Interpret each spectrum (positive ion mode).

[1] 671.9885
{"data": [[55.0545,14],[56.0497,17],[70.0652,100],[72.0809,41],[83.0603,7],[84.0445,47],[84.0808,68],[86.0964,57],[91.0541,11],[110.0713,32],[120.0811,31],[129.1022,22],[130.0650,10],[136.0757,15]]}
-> Low-mass fragments fit 136.0757 C8H10NO+, 130.0650 C9H8N+, 129.1022 C6H13N2O+, 120.0811 C8H10N+, 110.0713 C5H8N3+, 91.0541 C7H7+, 86.0964 C5H12N+, 84.0808 C5H10N+, 84.0445 C4H6NO+, 83.0603 C4H7N2+, 72.0809 C4H10N+, 70.0652 C4H8N+, 56.0497 C3H6N+, 55.0545 C4H7+. Often a marker: 120.0811 (phenylalanine immonium), 110.0713 (histidine immonium), 86.0964 (leucine or isoleucine immonium); isomers are possible. RT 361 s.

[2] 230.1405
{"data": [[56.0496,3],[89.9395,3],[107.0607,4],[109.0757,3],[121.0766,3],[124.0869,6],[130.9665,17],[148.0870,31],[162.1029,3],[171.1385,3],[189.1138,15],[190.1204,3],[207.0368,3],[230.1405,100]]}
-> Best ion formula, uncertain: C12H16N5+. RT 320 s.
Fragment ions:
- 56.0496: C3H6N+
- 107.0607: C6H7N2+
- 109.0757: C6H9N2+
- 121.0766: C7H9N2+
- 124.0869: C6H10N3+
- 148.0870: C8H10N3+ loss of C4H6N2
- 162.1029: C9H12N3+ loss of C3H4N2
- 189.1138: C10H13N4+ loss of C2H3N
- 230.1405: precursor

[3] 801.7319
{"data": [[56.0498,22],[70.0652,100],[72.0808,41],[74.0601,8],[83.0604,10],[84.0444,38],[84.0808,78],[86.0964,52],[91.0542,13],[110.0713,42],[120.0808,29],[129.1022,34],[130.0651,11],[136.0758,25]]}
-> Low-mass fragments fit 136.0758 C8H10NO+, 130.0651 C9H8N+, 129.1022 C6H13N2O+, 120.0808 C8H10N+, 110.0713 C5H8N3+, 91.0542 C7H7+, 86.0964 C5H12N+, 84.0808 C5H10N+, 84.0444 C4H6NO+, 83.0604 C4H7N2+, 74.0601 C3H8NO+, 72.0808 C4H10N+, 70.0652 C4H8N+, 56.0498 C3H6N+. Often a marker: 136.0758 (tyrosine immonium), 120.0808 (phenylalanine immonium), 110.0713 (histidine immonium); isomers are possible. RT 148 s.

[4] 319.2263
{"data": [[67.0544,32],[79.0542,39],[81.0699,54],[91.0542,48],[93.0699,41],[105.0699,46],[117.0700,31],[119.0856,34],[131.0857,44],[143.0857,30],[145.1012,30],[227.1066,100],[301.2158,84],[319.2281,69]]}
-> Composition C20H31O3+; not identified further. RT 157 s.
Fragment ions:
- 67.0544: C5H7+
- 79.0542: C6H7+
- 81.0699: C6H9+
- 91.0542: C7H7+
- 93.0699: C7H9+
- 105.0699: C8H9+
- 117.0700: C9H9+
- 119.0856: C9H11+
- 131.0857: C10H11+
- 143.0857: C11H11+
- 145.1012: C11H13+
- 301.2158: C20H29O2+ loss of H2O
- 319.2281: precursor

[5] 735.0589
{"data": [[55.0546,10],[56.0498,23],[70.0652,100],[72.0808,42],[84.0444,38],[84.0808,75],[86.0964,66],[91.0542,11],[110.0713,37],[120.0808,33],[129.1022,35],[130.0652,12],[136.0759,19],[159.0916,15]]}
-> Low-mass fragments fit 159.0916 C10H11N2+, 136.0759 C8H10NO+, 130.0652 C9H8N+, 129.1022 C6H13N2O+, 120.0808 C8H10N+, 110.0713 C5H8N3+, 91.0542 C7H7+, 86.0964 C5H12N+, 84.0808 C5H10N+, 84.0444 C4H6NO+, 72.0808 C4H10N+, 70.0652 C4H8N+, 56.0498 C3H6N+, 55.0546 C4H7+. Often a marker: 136.0759 (tyrosine immonium), 120.0808 (phenylalanine immonium), 110.0713 (histidine immonium); isomers are possible. RT 151 s.

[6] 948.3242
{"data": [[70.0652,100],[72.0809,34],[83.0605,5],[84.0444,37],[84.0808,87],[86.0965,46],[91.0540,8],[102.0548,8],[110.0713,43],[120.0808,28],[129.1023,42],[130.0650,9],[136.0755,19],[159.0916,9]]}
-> Low-mass fragments fit 159.0916 C10H11N2+, 136.0755 C8H10NO+, 130.0650 C9H8N+, 129.1023 C6H13N2O+, 120.0808 C8H10N+, 110.0713 C5H8N3+, 102.0548 C4H8NO2+, 91.0540 C7H7+, 86.0965 C5H12N+, 84.0808 C5H10N+, 84.0444 C4H6NO+, 72.0809 C4H10N+, 70.0652 C4H8N+. Often a marker: 136.0755 (tyrosine immonium), 120.0808 (phenylalanine immonium), 110.0713 (histidine immonium); isomers are possible. RT 359 s.

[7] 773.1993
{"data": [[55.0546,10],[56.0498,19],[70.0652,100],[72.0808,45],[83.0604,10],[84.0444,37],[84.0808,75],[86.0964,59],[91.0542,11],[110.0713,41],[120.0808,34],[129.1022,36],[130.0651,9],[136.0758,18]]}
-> Low-mass fragments fit 136.0758 C8H10NO+, 130.0651 C9H8N+, 129.1022 C6H13N2O+, 120.0808 C8H10N+, 110.0713 C5H8N3+, 91.0542 C7H7+, 86.0964 C5H12N+, 84.0808 C5H10N+, 84.0444 C4H6NO+, 83.0604 C4H7N2+, 72.0808 C4H10N+, 70.0652 C4H8N+, 56.0498 C3H6N+, 55.0546 C4H7+. Often a marker: 136.0758 (tyrosine immonium), 120.0808 (phenylalanine immonium), 110.0713 (histidine immonium); isomers are possible. RT 148 s.

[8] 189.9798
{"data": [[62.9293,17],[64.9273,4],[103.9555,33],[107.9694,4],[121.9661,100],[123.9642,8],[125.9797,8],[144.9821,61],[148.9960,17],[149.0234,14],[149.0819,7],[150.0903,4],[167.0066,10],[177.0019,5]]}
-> Likely inorganic or metal-containing ion. RT 215 s.

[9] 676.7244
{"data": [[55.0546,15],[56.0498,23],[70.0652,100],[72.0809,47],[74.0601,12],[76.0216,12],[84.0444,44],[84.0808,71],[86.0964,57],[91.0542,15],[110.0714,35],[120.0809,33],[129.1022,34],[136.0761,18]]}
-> Low-mass fragments fit 136.0761 C8H10NO+, 129.1022 C6H13N2O+, 120.0809 C8H10N+, 110.0714 C5H8N3+, 91.0542 C7H7+, 86.0964 C5H12N+, 84.0808 C5H10N+, 84.0444 C4H6NO+, 74.0601 C3H8NO+, 72.0809 C4H10N+, 70.0652 C4H8N+, 56.0498 C3H6N+, 55.0546 C4H7+. Often a marker: 136.0761 (tyrosine immonium), 120.0809 (phenylalanine immonium), 110.0714 (histidine immonium); isomers are possible. RT 153 s.

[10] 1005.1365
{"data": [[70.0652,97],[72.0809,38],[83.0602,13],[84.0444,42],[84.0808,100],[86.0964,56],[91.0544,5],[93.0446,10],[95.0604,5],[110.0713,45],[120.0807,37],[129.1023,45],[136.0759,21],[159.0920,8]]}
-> Low-mass fragments fit 159.0920 C10H11N2+, 136.0759 C8H10NO+, 129.1023 C6H13N2O+, 120.0807 C8H10N+, 110.0713 C5H8N3+, 95.0604 C5H7N2+, 93.0446 C5H5N2+, 91.0544 C7H7+, 86.0964 C5H12N+, 84.0808 C5H10N+, 84.0444 C4H6NO+, 83.0602 C4H7N2+, 72.0809 C4H10N+, 70.0652 C4H8N+. Often a marker: 136.0759 (tyrosine immonium), 120.0807 (phenylalanine immonium), 110.0713 (histidine immonium); isomers are possible. RT 353 s.

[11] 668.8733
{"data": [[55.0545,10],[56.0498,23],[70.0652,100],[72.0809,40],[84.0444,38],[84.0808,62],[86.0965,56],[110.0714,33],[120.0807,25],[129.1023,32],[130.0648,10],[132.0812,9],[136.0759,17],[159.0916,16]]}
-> Low-mass fragments fit 159.0916 C10H11N2+, 136.0759 C8H10NO+, 132.0812 C9H10N+, 130.0648 C9H8N+, 129.1023 C6H13N2O+, 120.0807 C8H10N+, 110.0714 C5H8N3+, 86.0965 C5H12N+, 84.0808 C5H10N+, 84.0444 C4H6NO+, 72.0809 C4H10N+, 70.0652 C4H8N+, 56.0498 C3H6N+, 55.0545 C4H7+. Often a marker: 159.0916 (tryptophan immonium), 136.0759 (tyrosine immonium), 120.0807 (phenylalanine immonium); isomers are possible. RT 153 s.

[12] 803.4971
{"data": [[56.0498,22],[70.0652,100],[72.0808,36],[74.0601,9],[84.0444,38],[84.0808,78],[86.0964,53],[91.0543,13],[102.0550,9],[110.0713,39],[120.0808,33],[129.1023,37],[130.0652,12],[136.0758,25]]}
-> Low-mass fragments fit 136.0758 C8H10NO+, 130.0652 C9H8N+, 129.1023 C6H13N2O+, 120.0808 C8H10N+, 110.0713 C5H8N3+, 102.0550 C4H8NO2+, 91.0543 C7H7+, 86.0964 C5H12N+, 84.0808 C5H10N+, 84.0444 C4H6NO+, 74.0601 C3H8NO+, 72.0808 C4H10N+, 70.0652 C4H8N+, 56.0498 C3H6N+. Often a marker: 136.0758 (tyrosine immonium), 120.0808 (phenylalanine immonium), 110.0713 (histidine immonium); isomers are possible. RT 149 s.

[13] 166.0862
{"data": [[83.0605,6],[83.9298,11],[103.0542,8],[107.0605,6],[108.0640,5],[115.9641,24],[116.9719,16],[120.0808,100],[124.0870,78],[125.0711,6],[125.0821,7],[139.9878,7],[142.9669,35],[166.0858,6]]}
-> Ion C9H12NO2+, likely [M+H]+ of C9H11NO2; structure open. RT 337 s.

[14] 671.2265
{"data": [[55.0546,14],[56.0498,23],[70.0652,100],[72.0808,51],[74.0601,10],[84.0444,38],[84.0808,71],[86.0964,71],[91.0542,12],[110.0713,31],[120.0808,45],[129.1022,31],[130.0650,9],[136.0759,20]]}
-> Low-mass fragments fit 136.0759 C8H10NO+, 130.0650 C9H8N+, 129.1022 C6H13N2O+, 120.0808 C8H10N+, 110.0713 C5H8N3+, 91.0542 C7H7+, 86.0964 C5H12N+, 84.0808 C5H10N+, 84.0444 C4H6NO+, 74.0601 C3H8NO+, 72.0808 C4H10N+, 70.0652 C4H8N+, 56.0498 C3H6N+, 55.0546 C4H7+. Often a marker: 136.0759 (tyrosine immonium), 120.0808 (phenylalanine immonium), 110.0713 (histidine immonium); isomers are possible. Tentative formulas, best first: C24H39N4O18+ 0.37. RT 148 s.

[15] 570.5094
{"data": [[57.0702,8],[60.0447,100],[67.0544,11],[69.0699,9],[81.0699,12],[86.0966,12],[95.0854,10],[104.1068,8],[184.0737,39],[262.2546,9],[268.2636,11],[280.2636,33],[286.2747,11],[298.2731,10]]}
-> Tentative formulas, best first: C34H68NO5+ 0.89. Under C34H68NO5+: fragment formulas: 298.2731 C18H36NO2+, 286.2747 C17H36NO2+, 280.2636 C18H34NO+, 268.2636 C17H34NO+, 95.0854 C7H11+, 81.0699 C6H9+, 69.0699 C5H9+, 67.0544 C5H7+, 57.0702 C4H9+. RT 209 s.

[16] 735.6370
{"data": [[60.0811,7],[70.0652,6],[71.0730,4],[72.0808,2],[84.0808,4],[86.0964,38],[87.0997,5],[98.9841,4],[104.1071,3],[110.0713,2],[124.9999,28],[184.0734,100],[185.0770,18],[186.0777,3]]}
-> Low-mass fragments fit 86.0964 C5H12N+, 70.0652 C4H8N+, 60.0811 C3H10N+. Tentative formulas, best first: C41H88N2O6P+ 0.12. RT 346 s.

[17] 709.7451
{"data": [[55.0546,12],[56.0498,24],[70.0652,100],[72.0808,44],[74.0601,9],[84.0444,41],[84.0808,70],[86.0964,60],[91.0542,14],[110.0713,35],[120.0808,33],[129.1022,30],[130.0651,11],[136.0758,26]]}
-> Low-mass fragments fit 136.0758 C8H10NO+, 130.0651 C9H8N+, 129.1022 C6H13N2O+, 120.0808 C8H10N+, 110.0713 C5H8N3+, 91.0542 C7H7+, 86.0964 C5H12N+, 84.0808 C5H10N+, 84.0444 C4H6NO+, 74.0601 C3H8NO+, 72.0808 C4H10N+, 70.0652 C4H8N+, 56.0498 C3H6N+, 55.0546 C4H7+. Often a marker: 136.0758 (tyrosine immonium), 120.0808 (phenylalanine immonium), 110.0713 (histidine immonium); isomers are possible. RT 149 s.

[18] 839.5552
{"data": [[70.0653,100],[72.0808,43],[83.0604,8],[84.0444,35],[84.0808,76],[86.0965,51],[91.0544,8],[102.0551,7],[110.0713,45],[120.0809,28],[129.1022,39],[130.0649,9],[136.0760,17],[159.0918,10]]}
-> Low-mass fragments fit 159.0918 C10H11N2+, 136.0760 C8H10NO+, 130.0649 C9H8N+, 129.1022 C6H13N2O+, 120.0809 C8H10N+, 110.0713 C5H8N3+, 102.0551 C4H8NO2+, 91.0544 C7H7+, 86.0965 C5H12N+, 84.0808 C5H10N+, 84.0444 C4H6NO+, 83.0604 C4H7N2+, 72.0808 C4H10N+, 70.0653 C4H8N+. Often a marker: 136.0760 (tyrosine immonium), 120.0809 (phenylalanine immonium), 110.0713 (histidine immonium); isomers are possible. RT 362 s.

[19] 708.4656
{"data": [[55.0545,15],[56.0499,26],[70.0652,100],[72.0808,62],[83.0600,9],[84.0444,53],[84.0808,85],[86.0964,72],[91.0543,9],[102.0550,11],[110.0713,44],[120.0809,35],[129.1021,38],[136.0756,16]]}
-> Low-mass fragments fit 136.0756 C8H10NO+, 129.1021 C6H13N2O+, 120.0809 C8H10N+, 110.0713 C5H8N3+, 102.0550 C4H8NO2+, 91.0543 C7H7+, 86.0964 C5H12N+, 84.0808 C5H10N+, 84.0444 C4H6NO+, 83.0600 C4H7N2+, 72.0808 C4H10N+, 70.0652 C4H8N+, 56.0499 C3H6N+, 55.0545 C4H7+. Often a marker: 136.0756 (tyrosine immonium), 120.0809 (phenylalanine immonium), 110.0713 (histidine immonium); isomers are possible. RT 362 s.

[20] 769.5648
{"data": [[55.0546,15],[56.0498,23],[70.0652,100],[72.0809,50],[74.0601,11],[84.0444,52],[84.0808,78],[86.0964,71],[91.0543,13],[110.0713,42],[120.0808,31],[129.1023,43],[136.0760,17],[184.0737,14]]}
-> Low-mass fragments fit 136.0760 C8H10NO+, 129.1023 C6H13N2O+, 120.0808 C8H10N+, 110.0713 C5H8N3+, 91.0543 C7H7+, 86.0964 C5H12N+, 84.0808 C5H10N+, 84.0444 C4H6NO+, 74.0601 C3H8NO+, 72.0809 C4H10N+, 70.0652 C4H8N+, 56.0498 C3H6N+, 55.0546 C4H7+. Often a marker: 136.0760 (tyrosine immonium), 120.0808 (phenylalanine immonium), 110.0713 (histidine immonium); isomers are possible. RT 350 s.

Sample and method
Organism: Mus musculus
Acquired on: Q Exactive
Study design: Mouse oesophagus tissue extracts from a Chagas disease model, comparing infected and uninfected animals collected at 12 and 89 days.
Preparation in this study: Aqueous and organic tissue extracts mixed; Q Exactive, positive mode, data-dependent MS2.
Extract: aqueous and organic extracts mixed
Material: oesophagus tissue
Method: Q Exactive, positive mode, ddMS2
Data set: Mice GIMap Oesophagus Positive
